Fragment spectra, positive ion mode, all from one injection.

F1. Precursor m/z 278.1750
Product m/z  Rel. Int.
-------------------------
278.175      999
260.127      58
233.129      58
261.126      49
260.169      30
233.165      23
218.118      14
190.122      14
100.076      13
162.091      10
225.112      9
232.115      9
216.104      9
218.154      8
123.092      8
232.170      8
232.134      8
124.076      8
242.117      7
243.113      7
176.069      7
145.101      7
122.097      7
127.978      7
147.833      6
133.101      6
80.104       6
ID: Composition C16H24NO3+; not identified further. This scan alone may not settle the call. Retention time: 202 s.

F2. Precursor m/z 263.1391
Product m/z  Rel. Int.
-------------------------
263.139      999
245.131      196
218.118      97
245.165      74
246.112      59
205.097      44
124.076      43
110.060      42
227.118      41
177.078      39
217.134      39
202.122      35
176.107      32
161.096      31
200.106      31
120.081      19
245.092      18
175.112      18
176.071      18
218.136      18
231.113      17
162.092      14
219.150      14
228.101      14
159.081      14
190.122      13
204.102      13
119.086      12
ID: Composition C14H19N2O3+; not identified further. Estimated probability 1.00. Retention time: 213 s.
Annotated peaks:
  110.060 C6H8NO+ (C8H11NO2 lost)
  119.086 C9H11+ (C5H8N2O3 lost)
  120.081 C8H10N+ (C6H9NO3 lost)
  124.076 C7H10NO+ (C7H9NO2 lost)
  159.081 C11H11O+ (C3H8N2O2 lost)
  161.096 C11H13O+ (C3H6N2O2 lost)
  162.092 C10H12NO+ (C4H7NO2 lost)
  175.112 C12H15O+ (C2H4N2O2 lost)
  176.071 C10H10NO2+ (C4H9NO lost)
  176.107 C11H14NO+ (C3H5NO2 lost)
  177.078 C10H11NO2+•
  190.122 C12H16NO+ (C2H3NO2 lost)
  200.106 C13H14NO+ (CH5NO2 lost)
  202.122 C13H16NO+ (CH3NO2 lost)
  204.102 C12H14NO2+ (C2H5NO lost)
  205.097 C11H13N2O2+ (C3H6O lost)
  217.134 C13H17N2O+ (CH2O2 lost)
  218.118 C13H16NO2+ (CH3NO lost)
  219.150 C13H19N2O+ (CO2 lost)
  227.118 C14H15N2O+ (2 H2O lost)
  228.101 C14H14NO2+ (H2O + NH3 lost)
  231.113 C13H15N2O2+ (CH4O lost)
  263.139 C14H19N2O3+ precursor

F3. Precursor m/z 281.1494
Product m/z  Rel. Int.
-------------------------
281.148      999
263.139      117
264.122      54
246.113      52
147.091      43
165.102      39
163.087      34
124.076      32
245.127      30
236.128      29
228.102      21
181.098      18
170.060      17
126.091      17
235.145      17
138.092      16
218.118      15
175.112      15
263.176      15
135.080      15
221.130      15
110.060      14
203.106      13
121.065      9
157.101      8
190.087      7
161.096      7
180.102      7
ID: Neutral losses: NH3 to 264.122, H2O to 263.139, H2O + NH3 to 246.113, 2 H2O to 245.127. Low-mass fragments fit 165.102 C9H13N2O+, 157.101 C12H13+, 147.091 C9H11N2+, 138.092 C8H12NO+, 135.080 C9H11O+, 126.091 C7H12NO+, 124.076 C7H10NO+, 121.065 C8H9O+, 110.060 C6H8NO+. Retention time: 181 s.

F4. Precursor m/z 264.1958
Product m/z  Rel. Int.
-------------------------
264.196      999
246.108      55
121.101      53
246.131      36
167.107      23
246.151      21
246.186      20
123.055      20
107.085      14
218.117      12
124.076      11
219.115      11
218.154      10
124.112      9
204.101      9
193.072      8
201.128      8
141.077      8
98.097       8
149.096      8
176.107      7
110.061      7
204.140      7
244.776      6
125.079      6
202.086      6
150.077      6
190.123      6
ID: Ion formula probably C16H26NO2+. Estimated probability 0.65. Retention time: 228 s.
Annotated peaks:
  98.097 C6H12N+ (C10H14O2 lost)
  107.085 C8H11+ (C8H15NO2 lost)
  110.061 C6H8NO+ (C10H18O lost)
  121.101 C9H13+ (C7H13NO2 lost)
  124.076 C7H10NO+ (C9H16O lost)
  124.112 C8H14N+ (C8H12O2 lost)
  149.096 C10H13O+ (C6H13NO lost)
  167.107 C10H15O2+ (C6H11N lost)
  176.107 C11H14NO+ (C5H12O lost)
  190.123 C12H16NO+ (C4H10O lost)
  201.128 C14H17O+ (C2H9NO lost)
  218.154 C14H20NO+ (C2H6O lost)
  246.186 C16H24NO+ (H2O lost)
  264.196 C16H26NO2+ precursor

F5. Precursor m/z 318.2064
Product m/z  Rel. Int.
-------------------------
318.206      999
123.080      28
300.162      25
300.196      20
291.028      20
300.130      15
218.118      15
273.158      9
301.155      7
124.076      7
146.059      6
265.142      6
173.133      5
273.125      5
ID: Ion formula probably C19H28NO3+. This scan alone may not settle the call. Retention time: 219 s.

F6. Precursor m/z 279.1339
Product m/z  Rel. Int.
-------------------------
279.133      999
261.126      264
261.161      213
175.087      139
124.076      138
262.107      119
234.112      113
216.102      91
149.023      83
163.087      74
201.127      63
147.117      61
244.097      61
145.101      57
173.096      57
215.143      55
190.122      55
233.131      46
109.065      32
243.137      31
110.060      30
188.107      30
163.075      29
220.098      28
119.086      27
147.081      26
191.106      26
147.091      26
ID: Ion formula probably C14H19N2O4+. This scan alone may not settle the call. Estimated probability 0.88. Retention time: 220 s.
Annotated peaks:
  109.065 C7H9O+ (C7H10N2O3 lost)
  110.060 C6H8NO+ (C8H11NO3 lost)
  119.086 C9H11+ (C5H8N2O4 lost)
  124.076 C7H10NO+ (C7H9NO3 lost)
  145.101 C11H13+ (C3H6N2O4 lost)
  147.081 C10H11O+ (C4H8N2O3 lost)
  147.091 C9H11N2+ (C5H8O4 lost)
  147.117 C11H15+ (C3H4N2O4 lost)
  149.023 C8H5O3+ (C6H14N2O lost)
  163.075 C10H11O2+ (C4H8N2O2 lost)
  163.087 C9H11N2O+ (C5H8O3 lost)
  173.096 C12H13O+ (C2H6N2O3 lost)
  175.087 C10H11N2O+ (C4H8O3 lost)
  188.107 C12H14NO+ (C2H5NO3 lost)
  190.122 C12H16NO+ (C2H3NO3 lost)
  216.102 C13H14NO2+ (CH5NO2 lost)
  220.098 C12H14NO3+ (C2H5NO lost)
  234.112 C13H16NO3+ (CH3NO lost)
  244.097 C14H14NO3+ (H2O + NH3 lost)
  262.107 C14H16NO4+ (NH3 lost)
  279.133 C14H19N2O4+ precursor

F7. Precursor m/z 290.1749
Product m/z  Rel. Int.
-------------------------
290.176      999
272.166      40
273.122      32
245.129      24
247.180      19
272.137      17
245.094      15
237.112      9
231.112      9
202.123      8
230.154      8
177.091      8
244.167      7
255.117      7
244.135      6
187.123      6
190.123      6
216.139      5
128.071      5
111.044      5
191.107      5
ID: Ion formula probably C17H24NO3+. Retention time: 189 s.

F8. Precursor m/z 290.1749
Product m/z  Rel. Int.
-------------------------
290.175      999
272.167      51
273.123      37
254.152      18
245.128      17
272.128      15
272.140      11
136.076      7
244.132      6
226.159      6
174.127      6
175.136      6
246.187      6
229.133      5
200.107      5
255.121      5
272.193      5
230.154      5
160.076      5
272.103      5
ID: Composition C17H24NO3+; not identified further. Retention time: 195 s.

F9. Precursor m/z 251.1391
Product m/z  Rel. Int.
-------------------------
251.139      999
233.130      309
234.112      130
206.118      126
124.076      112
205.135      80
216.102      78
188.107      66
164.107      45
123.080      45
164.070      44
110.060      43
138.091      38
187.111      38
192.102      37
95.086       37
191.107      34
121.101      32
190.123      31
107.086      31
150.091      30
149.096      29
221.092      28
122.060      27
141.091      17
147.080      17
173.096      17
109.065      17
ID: Ion C13H19N2O3+, likely [M+H]+ of C13H18N2O3; structure open. Estimated probability 0.70. Retention time: 200 s.
Annotated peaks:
  95.086 C7H11+ (C6H8N2O3 lost)
  107.086 C8H11+ (C5H8N2O3 lost)
  109.065 C7H9O+ (C6H10N2O2 lost)
  110.060 C6H8NO+ (C7H11NO2 lost)
  121.101 C9H13+ (C4H6N2O3 lost)
  122.060 C7H8NO+ (C6H11NO2 lost)
  123.080 C8H11O+ (C5H8N2O2 lost)
  124.076 C7H10NO+ (C6H9NO2 lost)
  138.091 C8H12NO+ (C5H7NO2 lost)
  141.091 C8H13O2+ (C5H6N2O lost)
  147.080 C10H11O+ (C3H8N2O2 lost)
  149.096 C10H13O+ (C3H6N2O2 lost)
  150.091 C9H12NO+ (C4H7NO2 lost)
  164.070 C9H10NO2+ (C4H9NO lost)
  164.107 C10H14NO+ (C3H5NO2 lost)
  173.096 C12H13O+ (CH6N2O2 lost)
  188.107 C12H14NO+ (CH5NO2 lost)
  190.123 C12H16NO+ (CH3NO2 lost)
  191.107 C12H15O2+ (CH4N2O lost)
  192.102 C11H14NO2+ (C2H5NO lost)
  206.118 C12H16NO2+ (CH3NO lost)
  216.102 C13H14NO2+ (H2O + NH3 lost)
  221.092 C11H13N2O3+ (C2H6 lost)
  234.112 C13H16NO3+ (NH3 lost)
  251.139 C13H19N2O3+ precursor

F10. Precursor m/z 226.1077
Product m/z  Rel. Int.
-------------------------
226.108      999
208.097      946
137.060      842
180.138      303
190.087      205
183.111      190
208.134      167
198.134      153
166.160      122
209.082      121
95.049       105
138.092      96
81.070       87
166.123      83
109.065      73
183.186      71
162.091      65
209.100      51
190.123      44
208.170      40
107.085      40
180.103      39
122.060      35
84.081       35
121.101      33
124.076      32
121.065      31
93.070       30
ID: Ion C11H16NO4+, likely [M+H]+ of C11H15NO4; structure open. Estimated probability 0.86. Retention time: 192 s.
Annotated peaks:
  81.070 C6H9+ (C5H7NO4 lost)
  95.049 C6H7O+ (C5H9NO3 lost)
  107.085 C8H11+ (C3H5NO4 lost)
  109.065 C7H9O+ (C4H7NO3 lost)
  137.060 C8H9O2+ (C3H7NO2 lost)
  138.092 C8H12NO+ (C3H4O3 lost)
  162.091 C10H12NO+ (CH2O2 + H2O lost)
  180.103 C10H14NO2+ (CH2O2 lost)
  190.087 C11H12NO2+ (2 H2O lost)
  208.097 C11H14NO3+ (H2O lost)
  209.082 C11H13O4+ (NH3 lost)
  226.108 C11H16NO4+ precursor

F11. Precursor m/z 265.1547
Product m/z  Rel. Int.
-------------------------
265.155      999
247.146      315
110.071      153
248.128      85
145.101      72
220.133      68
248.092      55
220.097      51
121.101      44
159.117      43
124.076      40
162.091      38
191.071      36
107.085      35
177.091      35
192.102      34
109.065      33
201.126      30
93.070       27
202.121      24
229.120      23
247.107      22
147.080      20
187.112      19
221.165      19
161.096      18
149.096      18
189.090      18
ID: Ion formula probably C14H21N2O3+. Estimated probability 0.81. Retention time: 206 s.
Annotated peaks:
  93.070 C7H9+ (C7H12N2O3 lost)
  107.085 C8H11+ (C6H10N2O3 lost)
  109.065 C7H9O+ (C7H12N2O2 lost)
  121.101 C9H13+ (C5H8N2O3 lost)
  124.076 C7H10NO+ (C7H11NO2 lost)
  145.101 C11H13+ (C3H8N2O3 lost)
  147.080 C10H11O+ (C4H10N2O2 lost)
  149.096 C10H13O+ (C4H8N2O2 lost)
  159.117 C12H15+ (C2H6N2O3 lost)
  161.096 C11H13O+ (C3H8N2O2 lost)
  162.091 C10H12NO+ (C4H9NO2 lost)
  177.091 C11H13O2+ (C3H8N2O lost)
  187.112 C13H15O+ (CH6N2O2 lost)
  189.090 C12H13O2+ (C2H8N2O lost)
  191.071 C11H11O3+ (C3H10N2 lost)
  192.102 C11H14NO2+ (C3H7NO lost)
  220.097 C12H14NO3+ (C2H7N lost)
  220.133 C13H18NO2+ (CH3NO lost)
  221.165 C13H21N2O+ (CO2 lost)
  248.128 C14H18NO3+ (NH3 lost)
  265.155 C14H21N2O3+ precursor

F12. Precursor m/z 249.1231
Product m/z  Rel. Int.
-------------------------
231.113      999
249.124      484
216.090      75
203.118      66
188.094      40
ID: Ion C13H17N2O3+, likely [M+H]+ of C13H16N2O3; structure open. Estimated probability 0.74. Retention time: 177 s.
Annotated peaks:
  203.118 C12H15N2O+ (CH2O2 lost)
  231.113 C13H15N2O2+ (H2O lost)
  249.124 C13H17N2O3+ precursor
Candidates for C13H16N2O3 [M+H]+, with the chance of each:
  CC1=C(N2CC2)C(=O)C(CCO)=C(N2CC2)C1=O (0.07)
  Cc1c(CO)c2c(n1C)C(=O)C=C(N(C)C)C2=O (0.07)
  other (0.86)

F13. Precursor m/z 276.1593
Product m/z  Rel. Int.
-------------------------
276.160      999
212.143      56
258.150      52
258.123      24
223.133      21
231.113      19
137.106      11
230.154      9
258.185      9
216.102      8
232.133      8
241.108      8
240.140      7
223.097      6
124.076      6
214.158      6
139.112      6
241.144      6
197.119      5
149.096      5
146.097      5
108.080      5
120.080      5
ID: Ion C16H22NO3+, likely [M+H]+ of C16H21NO3; structure open. Retention time: 184 s.

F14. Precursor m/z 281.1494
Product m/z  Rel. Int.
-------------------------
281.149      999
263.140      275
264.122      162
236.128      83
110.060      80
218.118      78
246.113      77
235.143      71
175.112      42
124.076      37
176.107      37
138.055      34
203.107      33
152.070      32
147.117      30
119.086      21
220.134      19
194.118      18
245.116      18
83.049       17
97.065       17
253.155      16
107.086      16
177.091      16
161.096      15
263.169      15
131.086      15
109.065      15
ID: Ion formula probably C14H21N2O4+. Estimated probability 0.89. Retention time: 191 s.
Annotated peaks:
  83.049 C5H7O+ (C9H14N2O3 lost)
  97.065 C6H9O+ (C8H12N2O3 lost)
  107.086 C8H11+ (C6H10N2O4 lost)
  109.065 C7H9O+ (C7H12N2O3 lost)
  110.060 C6H8NO+ (C8H13NO3 lost)
  119.086 C9H11+ (C5H10N2O4 lost)
  124.076 C7H10NO+ (C7H11NO3 lost)
  131.086 C10H11+ (C4H10N2O4 lost)
  138.055 C7H8NO2+ (C7H13NO2 lost)
  147.117 C11H15+ (C3H6N2O4 lost)
  152.070 C8H10NO2+ (C6H11NO2 lost)
  161.096 C11H13O+ (C3H8N2O3 lost)
  175.112 C12H15O+ (C2H6N2O3 lost)
  176.107 C11H14NO+ (C3H7NO3 lost)
  177.091 C11H13O2+ (C3H8N2O2 lost)
  194.118 C11H16NO2+ (C3H5NO2 lost)
  203.107 C13H15O2+ (CH6N2O2 lost)
  218.118 C13H16NO2+ (CH5NO2 lost)
  220.134 C13H18NO2+ (CH3NO2 lost)
  235.143 C13H19N2O2+ (CH2O2 lost)
  236.128 C13H18NO3+ (CH3NO lost)
  246.113 C14H16NO3+ (H2O + NH3 lost)
  253.155 C13H21N2O3+ (CO lost)
  263.140 C14H19N2O3+ (H2O lost)
  281.149 C14H21N2O4+ precursor

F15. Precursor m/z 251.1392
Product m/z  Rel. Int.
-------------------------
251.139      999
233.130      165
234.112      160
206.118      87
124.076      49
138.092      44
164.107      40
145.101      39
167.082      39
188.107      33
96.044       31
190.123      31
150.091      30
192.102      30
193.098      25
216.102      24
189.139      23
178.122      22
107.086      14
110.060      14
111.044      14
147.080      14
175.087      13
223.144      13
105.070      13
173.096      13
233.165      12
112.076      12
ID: Ion C13H19N2O3+, likely [M+H]+ of C13H18N2O3; structure open. Estimated probability 0.71. Retention time: 188 s.
Annotated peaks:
  96.044 C5H6NO+ (C8H13NO2 lost)
  105.070 C8H9+ (C5H10N2O3 lost)
  107.086 C8H11+ (C5H8N2O3 lost)
  110.060 C6H8NO+ (C7H11NO2 lost)
  111.044 C6H7O2+ (C7H12N2O lost)
  112.076 C6H10NO+ (C7H9NO2 lost)
  124.076 C7H10NO+ (C6H9NO2 lost)
  138.092 C8H12NO+ (C5H7NO2 lost)
  145.101 C11H13+ (C2H6N2O3 lost)
  147.080 C10H11O+ (C3H8N2O2 lost)
  150.091 C9H12NO+ (C4H7NO2 lost)
  164.107 C10H14NO+ (C3H5NO2 lost)
  167.082 C8H11N2O2+ (C5H8O lost)
  173.096 C12H13O+ (CH6N2O2 lost)
  175.087 C10H11N2O+ (C3H8O2 lost)
  178.122 C11H16NO+ (C2H3NO2 lost)
  188.107 C12H14NO+ (CH5NO2 lost)
  189.139 C12H17N2+ (CH2O3 lost)
  190.123 C12H16NO+ (CH3NO2 lost)
  192.102 C11H14NO2+ (C2H5NO lost)
  193.098 C10H13N2O2+ (C3H6O lost)
  206.118 C12H16NO2+ (CH3NO lost)
  216.102 C13H14NO2+ (H2O + NH3 lost)
  223.144 C12H19N2O2+ (CO lost)
  234.112 C13H16NO3+ (NH3 lost)
  251.139 C13H19N2O3+ precursor

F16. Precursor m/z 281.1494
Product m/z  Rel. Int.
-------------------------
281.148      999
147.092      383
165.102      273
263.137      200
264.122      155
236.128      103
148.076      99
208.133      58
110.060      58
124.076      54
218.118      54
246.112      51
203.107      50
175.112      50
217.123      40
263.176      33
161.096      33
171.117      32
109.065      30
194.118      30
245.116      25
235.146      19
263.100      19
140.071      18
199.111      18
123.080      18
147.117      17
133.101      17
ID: Ion formula probably C14H21N2O4+. Estimated probability 0.88. Retention time: 215 s.
Annotated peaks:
  109.065 C7H9O+ (C7H12N2O3 lost)
  110.060 C6H8NO+ (C8H13NO3 lost)
  123.080 C8H11O+ (C6H10N2O3 lost)
  124.076 C7H10NO+ (C7H11NO3 lost)
  133.101 C10H13+ (C4H8N2O4 lost)
  140.071 C7H10NO2+ (C7H11NO2 lost)
  147.092 C9H11N2+ (C5H10O4 lost)
  147.117 C11H15+ (C3H6N2O4 lost)
  148.076 C9H10NO+ (C5H11NO3 lost)
  161.096 C11H13O+ (C3H8N2O3 lost)
  165.102 C9H13N2O+ (C5H8O3 lost)
  171.117 C13H15+ (CH6N2O4 lost)
  175.112 C12H15O+ (C2H6N2O3 lost)
  194.118 C11H16NO2+ (C3H5NO2 lost)
  203.107 C13H15O2+ (CH6N2O2 lost)
  208.133 C12H18NO2+ (C2H3NO2 lost)
  218.118 C13H16NO2+ (CH5NO2 lost)
  236.128 C13H18NO3+ (CH3NO lost)
  246.112 C14H16NO3+ (H2O + NH3 lost)
  264.122 C14H18NO4+ (NH3 lost)
  281.148 C14H21N2O4+ precursor

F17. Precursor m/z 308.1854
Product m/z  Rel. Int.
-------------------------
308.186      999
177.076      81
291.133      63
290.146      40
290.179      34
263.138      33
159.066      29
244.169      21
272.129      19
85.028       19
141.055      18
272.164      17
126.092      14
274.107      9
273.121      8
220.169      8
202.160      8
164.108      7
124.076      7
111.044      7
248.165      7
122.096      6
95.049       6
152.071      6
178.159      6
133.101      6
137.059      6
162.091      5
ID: Ion formula probably C17H26NO4+. This scan alone may not settle the call. Retention time: 200 s.

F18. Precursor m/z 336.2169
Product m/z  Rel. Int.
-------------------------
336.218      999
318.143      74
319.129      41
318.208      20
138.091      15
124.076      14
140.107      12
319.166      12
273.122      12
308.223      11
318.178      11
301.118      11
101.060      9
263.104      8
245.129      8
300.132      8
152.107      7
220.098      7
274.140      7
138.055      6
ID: Neutral losses: CO to 308.223. Low-mass fragments fit 152.107 C9H14NO+, 140.107 C8H14NO+, 138.091 C8H12NO+, 138.055 C7H8NO2+, 124.076 C7H10NO+, 101.060 C5H9O2+. Retention time: 175 s.

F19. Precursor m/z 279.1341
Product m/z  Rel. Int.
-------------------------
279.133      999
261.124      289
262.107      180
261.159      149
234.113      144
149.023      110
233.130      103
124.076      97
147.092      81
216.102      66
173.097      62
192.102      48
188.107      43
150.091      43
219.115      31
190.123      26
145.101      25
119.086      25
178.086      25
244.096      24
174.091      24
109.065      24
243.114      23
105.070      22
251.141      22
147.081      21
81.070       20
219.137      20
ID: Ion formula probably C14H19N2O4+. Estimated probability 0.90. Retention time: 192 s.
Annotated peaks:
  81.070 C6H9+ (C8H10N2O4 lost)
  105.070 C8H9+ (C6H10N2O4 lost)
  109.065 C7H9O+ (C7H10N2O3 lost)
  119.086 C9H11+ (C5H8N2O4 lost)
  124.076 C7H10NO+ (C7H9NO3 lost)
  145.101 C11H13+ (C3H6N2O4 lost)
  147.081 C10H11O+ (C4H8N2O3 lost)
  147.092 C9H11N2+ (C5H8O4 lost)
  149.023 C8H5O3+ (C6H14N2O lost)
  150.091 C9H12NO+ (C5H7NO3 lost)
  173.097 C12H13O+ (C2H6N2O3 lost)
  174.091 C11H12NO+ (C3H7NO3 lost)
  178.086 C10H12NO2+ (C4H7NO2 lost)
  188.107 C12H14NO+ (C2H5NO3 lost)
  190.123 C12H16NO+ (C2H3NO3 lost)
  192.102 C11H14NO2+ (C3H5NO2 lost)
  216.102 C13H14NO2+ (CH5NO2 lost)
  234.113 C13H16NO3+ (CH3NO lost)
  243.114 C14H15N2O2+ (2 H2O lost)
  244.096 C14H14NO3+ (H2O + NH3 lost)
  261.124 C14H17N2O3+ (H2O lost)
  262.107 C14H16NO4+ (NH3 lost)
  279.133 C14H19N2O4+ precursor

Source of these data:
Source given for the study: environmental samples
Mass spectrometer: Q Exactive
Method: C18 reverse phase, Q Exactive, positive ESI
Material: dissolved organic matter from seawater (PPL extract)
Extract: solid phase extraction (PPL), methanol
Dataset: Lab ETNP 2017 and 2018
Repository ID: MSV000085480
